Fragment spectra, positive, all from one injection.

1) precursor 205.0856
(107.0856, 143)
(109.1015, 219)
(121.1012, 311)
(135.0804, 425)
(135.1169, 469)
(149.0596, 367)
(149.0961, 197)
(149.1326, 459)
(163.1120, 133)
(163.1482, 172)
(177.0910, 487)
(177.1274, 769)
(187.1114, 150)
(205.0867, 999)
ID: Best ion formula, uncertain: C12H13O3+. Retention 13.6 min.

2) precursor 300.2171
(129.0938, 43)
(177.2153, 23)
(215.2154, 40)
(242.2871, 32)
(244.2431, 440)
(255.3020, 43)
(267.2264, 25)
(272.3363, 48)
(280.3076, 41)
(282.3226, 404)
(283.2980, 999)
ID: Best ion formula, uncertain: C16H30NO4+. Another ion of the same compound would help confirm this. Much of the strong signal is not assigned to this ion. Retention 10.9 min.

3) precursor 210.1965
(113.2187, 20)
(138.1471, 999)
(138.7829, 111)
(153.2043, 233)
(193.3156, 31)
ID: Composition C12H24N3+; not identified further. A better scan would help confirm this. Much of the strong signal is not assigned to this ion. Retention 18.5 min.

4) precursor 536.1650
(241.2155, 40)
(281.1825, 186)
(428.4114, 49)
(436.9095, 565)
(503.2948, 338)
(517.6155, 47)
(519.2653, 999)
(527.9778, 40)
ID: Likely siloxane background ion. A better scan would help confirm this. Retention 18.1 min.

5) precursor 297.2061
(95.0856, 658) C7H11+
(105.0336, 472) C7H5O+ (loss of C10H24O3)
(109.1013, 989) C8H13+ (loss of C9H16O4)
(121.1012, 409) C9H13+ (loss of C8H16O4)
(123.1169, 810) C9H15+ (loss of C8H14O4)
(149.0597, 574) C9H9O2+ (loss of C8H20O2)
(153.0910, 428) C9H13O2+ (loss of C8H16O2)
(163.1482, 659) C12H19+ (loss of C5H10O4)
(165.1637, 800) C12H21+ (loss of C5H8O4)
(175.0754, 805)
(186.0549, 449)
(209.1534, 559) C13H21O2+ (loss of C4H8O2)
(232.0757, 999)
(233.0794, 468)
ID: Best ion formula, uncertain: C17H29O4+. Retention 12.5 min.

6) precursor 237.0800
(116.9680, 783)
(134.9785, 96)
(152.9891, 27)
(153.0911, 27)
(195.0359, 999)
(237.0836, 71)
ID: Reads as calcium adduct ion (CaC8H21O3S+). Retention 13.8 min.

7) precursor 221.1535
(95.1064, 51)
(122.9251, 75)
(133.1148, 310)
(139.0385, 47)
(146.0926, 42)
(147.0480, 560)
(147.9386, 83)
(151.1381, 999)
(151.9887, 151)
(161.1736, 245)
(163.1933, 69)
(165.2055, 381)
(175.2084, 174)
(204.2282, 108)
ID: Composition C14H21O2+; not identified further. A better scan would help confirm this. Much of the strong signal is not assigned to this ion. Retention 13.9 min.

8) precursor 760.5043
(184.1078, 157)
(227.2241, 999)
(271.2778, 46)
(281.2230, 59)
(282.2175, 32)
(283.1698, 38)
(359.3346, 39)
(431.3068, 52)
(504.3069, 34)
(505.2459, 77) C20H41O14+
(575.7457, 70)
(675.4794, 50)
(742.4642, 54)
(743.5790, 172)
ID: Composition C36H74NO15+; not identified further. A better scan would help confirm this. Retention 17.0 min.

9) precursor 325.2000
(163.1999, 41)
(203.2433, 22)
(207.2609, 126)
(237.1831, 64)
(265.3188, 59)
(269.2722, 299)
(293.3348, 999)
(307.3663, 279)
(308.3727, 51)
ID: Composition C18H29O5+; not identified further. A better scan would help confirm this. Much of the strong signal is not assigned to this ion. Retention 11.3 min.

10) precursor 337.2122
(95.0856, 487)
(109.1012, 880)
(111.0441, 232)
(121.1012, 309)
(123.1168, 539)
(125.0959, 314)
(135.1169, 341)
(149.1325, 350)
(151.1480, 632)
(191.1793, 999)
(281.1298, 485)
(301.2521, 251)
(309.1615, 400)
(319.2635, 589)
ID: Low-mass fragments fit 151.1480 C11H19+, 149.1325 C11H17+, 135.1169 C10H15+, 123.1168 C9H15+, 121.1012 C9H13+, 109.1012 C8H13+, 95.0856 C7H11+. Ranked ion formulas (unconfirmed): C18H29N2O4+ (79% of fragment height). Retention 14.7 min.

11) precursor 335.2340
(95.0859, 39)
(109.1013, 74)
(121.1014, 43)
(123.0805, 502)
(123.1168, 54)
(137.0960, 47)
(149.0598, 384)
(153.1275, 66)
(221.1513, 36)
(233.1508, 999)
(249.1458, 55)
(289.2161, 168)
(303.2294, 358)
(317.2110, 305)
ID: Low-mass fragments fit 123.1168 C9H15+, 109.1013 C8H13+. Retention 11.3 min.

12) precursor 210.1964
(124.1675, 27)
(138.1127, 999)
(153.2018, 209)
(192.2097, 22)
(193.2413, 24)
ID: Composition C12H24N3+; not identified further. A better scan would help confirm this. Much of the strong signal is not assigned to this ion. Retention 15.3 min.

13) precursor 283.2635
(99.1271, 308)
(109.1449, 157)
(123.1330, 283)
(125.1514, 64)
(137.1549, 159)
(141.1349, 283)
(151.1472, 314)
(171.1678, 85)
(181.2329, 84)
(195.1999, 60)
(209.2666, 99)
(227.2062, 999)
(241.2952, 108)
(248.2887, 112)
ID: Composition C18H35O2+; not identified further. A better scan would help confirm this. Much of the strong signal is not assigned to this ion. Retention 17.1 min.

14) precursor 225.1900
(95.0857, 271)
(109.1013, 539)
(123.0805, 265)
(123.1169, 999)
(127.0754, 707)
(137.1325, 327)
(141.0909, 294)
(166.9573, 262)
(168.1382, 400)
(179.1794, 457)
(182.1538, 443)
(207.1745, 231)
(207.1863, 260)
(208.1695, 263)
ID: Unknown. Retention 13.0 min.

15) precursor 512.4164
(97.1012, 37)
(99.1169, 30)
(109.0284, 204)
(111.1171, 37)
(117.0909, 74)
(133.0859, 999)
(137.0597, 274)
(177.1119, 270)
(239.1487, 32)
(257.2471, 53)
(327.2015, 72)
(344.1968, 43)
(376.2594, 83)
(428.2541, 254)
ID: Unknown. Retention 12.9 min.

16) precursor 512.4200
(97.1013, 55) C7H13+
(111.1170, 38)
(117.0910, 66) C6H13O2+
(133.0859, 999) C6H13O3+
(169.1950, 46) C12H25+
(177.1120, 350) C8H17O4+
(221.1380, 62) C10H21O5+
(227.2004, 509) C14H27O2+
(239.1486, 47) C10H23O6+
(257.2472, 120) C16H33O2+
(283.1749, 46) C12H27O7+
(301.2735, 65)
(327.2013, 170) C14H31O8+ (loss of C12H27N)
(495.3893, 180) C26H55O8+ (loss of NH3)
ID: Tentatively Dodecylheptaglycol, CCCCCCCCCCCCOCCOCCOCCOCCOCCOCCOCCO or a related isomer (C26H54O8, [M+NH4]+). Class: Organooxygen compounds. Retention 14.0 min.
Ranked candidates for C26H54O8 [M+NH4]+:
- Dodecylheptaglycol, CCCCCCCCCCCCOCCOCCOCCOCCOCCOCCOCCO 0.61
- not listed 0.39

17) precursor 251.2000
(95.0857, 38) C7H11+ (loss of C9H16O2)
(98.0965, 27)
(113.0962, 31) C7H13O+ (loss of C9H14O)
(121.1013, 21) C9H13+ (loss of C7H14O2)
(137.0961, 133) C9H13O+ (loss of C7H14O)
(154.1226, 32)
(155.1068, 28) C9H15O2+ (loss of C7H12)
(175.1483, 22) C13H19+ (loss of C3H8O2)
(191.1433, 37) C13H19O+ (loss of C3H8O)
(215.1792, 53) C16H23+ (loss of 2 H2O)
(233.1173, 30)
(233.1539, 23)
(233.1900, 288) C16H25O+ (loss of H2O)
(251.2000, 999) C16H27O2+ (precursor)
ID: C16H27O2+; most likely C16H26O2 as [M+H]+. No structure assigned. Retention 13.0 min.

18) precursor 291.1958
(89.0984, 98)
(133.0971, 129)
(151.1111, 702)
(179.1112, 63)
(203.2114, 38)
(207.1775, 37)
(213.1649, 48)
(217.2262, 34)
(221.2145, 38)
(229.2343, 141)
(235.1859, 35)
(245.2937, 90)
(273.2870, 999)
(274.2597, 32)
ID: Composition C18H27O3+; not identified further. A better scan would help confirm this. Much of the strong signal is not assigned to this ion. Retention 15.9 min.

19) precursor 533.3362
(121.0645, 256) C8H9O+
(133.0859, 999) C6H13O3+
(134.0894, 272)
(165.0910, 438) C10H13O2+
(166.0943, 245)
(177.1116, 166) C8H17O4+
(184.9955, 153)
(209.1169, 191) C12H17O3+
(234.1924, 263)
(277.2158, 370) C18H29O2+
(278.2196, 443)
(371.1634, 252)
(404.2346, 267)
(516.3582, 169)
ID: Best ion formula, uncertain: C24H55O8P2+. A better scan would help confirm this. Retention 14.5 min.
Ranked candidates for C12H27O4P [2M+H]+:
- Tributyl phosphate, CCCCOP(=O)(OCCCC)OCCCC 0.30
- Triisobutyl phosphate, CC(C)COP(=O)(OCC(C)C)OCC(C)C 0.07
- not listed 0.63

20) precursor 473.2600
(134.9817, 999) CH5NaO4P+
(209.0185, 33)
(265.2520, 21)
(339.2894, 889)
(361.2712, 83) C21H38NaO3+ (loss of CH5O4P)
(379.2815, 23)
(417.2185, 22)
(473.2632, 634) C22H43NaO7P+ (precursor)
ID: Tentatively CCCCCCCCC=CCCCCCCCC(=O)OCC(O)COP(=O)(O)OC or a related isomer (C22H43O7P, [M+Na]+). Class: Glycerophospholipids. Retention 18.8 min.
Ranked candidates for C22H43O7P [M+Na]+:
- CCCCCCCCC=CCCCCCCCC(=O)OCC(O)COP(=O)(O)OC 0.54
- CCCCCCCCC=CCCCCCCCC(=O)OC(CO)COP(=O)(O)OC 0.08
- not listed 0.38

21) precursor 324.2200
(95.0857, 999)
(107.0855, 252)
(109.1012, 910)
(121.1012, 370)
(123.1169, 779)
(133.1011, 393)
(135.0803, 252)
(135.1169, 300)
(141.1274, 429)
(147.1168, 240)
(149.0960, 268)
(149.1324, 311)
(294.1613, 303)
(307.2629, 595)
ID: Low-mass fragments fit 149.1324 C11H17+, 147.1168 C11H15+, 135.1169 C10H15+, 133.1011 C10H13+, 123.1169 C9H15+, 121.1012 C9H13+, 109.1012 C8H13+, 107.0855 C8H11+, 95.0857 C7H11+. Ranked ion formulas (unconfirmed): C15H34NO4S+ (77% of fragment height). Retention 18.1 min.

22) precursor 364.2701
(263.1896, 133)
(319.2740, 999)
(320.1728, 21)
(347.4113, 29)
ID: Ranked ion formulas (unconfirmed): C18H38NO6+ (71% of fragment height). Retention 15.8 min.

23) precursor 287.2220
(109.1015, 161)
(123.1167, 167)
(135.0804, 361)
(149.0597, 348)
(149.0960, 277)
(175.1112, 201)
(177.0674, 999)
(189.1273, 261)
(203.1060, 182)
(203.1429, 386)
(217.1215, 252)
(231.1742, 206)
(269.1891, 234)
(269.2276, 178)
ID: Low-mass fragments fit 123.1167 C9H15+, 109.1015 C8H13+. Retention 18.4 min.

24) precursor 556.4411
(97.1013, 47) C7H13+
(99.1170, 34)
(111.1171, 35)
(113.1326, 29)
(117.0912, 100) C6H13O2+
(131.0705, 28)
(133.0860, 999) C6H13O3+
(169.1951, 32)
(177.1121, 281) C8H17O4+
(221.1383, 36)
(257.2475, 62) C16H33O2+
(283.1755, 25)
(327.2010, 22)
(371.2282, 38)
ID: Tentatively Octaethylene glycol monododecyl ether, CCCCCCCCCCCCOCCOCCOCCOCCOCCOCCOCCOCCO or a related isomer (C28H58O9, [M+NH4]+). Retention 19.0 min.
Ranked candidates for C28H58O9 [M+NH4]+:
- Octaethylene glycol monododecyl ether, CCCCCCCCCCCCOCCOCCOCCOCCOCCOCCOCCOCCO 0.41
- not listed 0.59

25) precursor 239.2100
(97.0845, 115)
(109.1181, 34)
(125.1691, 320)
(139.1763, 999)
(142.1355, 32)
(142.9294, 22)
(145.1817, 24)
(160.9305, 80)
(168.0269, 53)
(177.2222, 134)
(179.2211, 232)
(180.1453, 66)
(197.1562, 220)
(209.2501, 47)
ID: Best ion formula, uncertain: C14H27N2O+. A better scan would help confirm this. Much of the strong signal is not assigned to this ion. Retention 21.3 min.

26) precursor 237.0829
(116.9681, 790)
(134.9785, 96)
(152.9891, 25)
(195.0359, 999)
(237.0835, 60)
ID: Reads as calcium adduct ion (CaC8H21O3S+). Retention 19.6 min.

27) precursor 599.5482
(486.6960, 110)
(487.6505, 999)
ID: Likely inorganic or metal-containing ion. A better scan would help confirm this. Retention 13.5 min.

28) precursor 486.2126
(140.1434, 146)
(149.0233, 167) C8H5O3+
(199.0749, 81) C13H11O2+
(217.0860, 165) C13H13O3+
(235.0965, 458) C13H15O4+
(303.1600, 79) C18H23O4+ (loss of C8H9NO4)
(347.2916, 48)
(353.2590, 166)
(354.2615, 48)
(373.3093, 28)
(374.3030, 58)
(383.1124, 90) C21H19O7+ (loss of C5H13NO)
(401.1230, 999) C21H21O8+ (loss of C5H11N)
(469.1859, 878) C26H29O8+ (loss of NH3)
ID: C26H32NO8+; most likely C26H28O8 as [M+NH4]+. No structure assigned. Retention 14.3 min.
Ranked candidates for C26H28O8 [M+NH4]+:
- CC1(C)COC(=O)c2cccc(c2)C(=O)OCC(C)(C)COC(=O)c2cccc(c2)C(=O)OC1 0.17
- CC1(C)COC(=O)c2ccc(cc2)C(=O)OCC(C)(C)COC(=O)c2ccc(cc2)C(=O)OC1 0.16
- O=C1OCCCCCOC(=O)c2ccc(cc2)C(=O)OCCCCCOC(=O)c2ccc1cc2 0.15
- CC1(C)COC(=O)c2ccccc2C(=O)OCC(C)(C)COC(=O)c2ccccc2C(=O)OC1 0.04
- not listed 0.48

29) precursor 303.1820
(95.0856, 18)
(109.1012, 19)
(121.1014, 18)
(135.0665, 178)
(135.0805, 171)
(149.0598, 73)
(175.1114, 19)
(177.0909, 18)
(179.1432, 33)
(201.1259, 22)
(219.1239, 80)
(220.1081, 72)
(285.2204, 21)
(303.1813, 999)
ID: Low-mass fragments fit 121.1014 C9H13+, 109.1012 C8H13+, 95.0856 C7H11+. Ranked ion formulas (unconfirmed): C16H23N4O2+ (96% of fragment height); C15H27O6+ (89% of fragment height). Retention 16.7 min.

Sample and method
Source: Homo sapiens
MS platform: LTQ Orbitrap Velos
Preparation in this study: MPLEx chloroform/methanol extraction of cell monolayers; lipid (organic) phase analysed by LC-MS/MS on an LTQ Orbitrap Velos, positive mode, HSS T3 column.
Run details: time: 0 h; method: lipidomics LC-MS/MS positive mode, HSS T3 column, LTQ Orbitrap Velos; material: primary human airway epithelial cells; treatment: icMERS-CoV infection
Dataset: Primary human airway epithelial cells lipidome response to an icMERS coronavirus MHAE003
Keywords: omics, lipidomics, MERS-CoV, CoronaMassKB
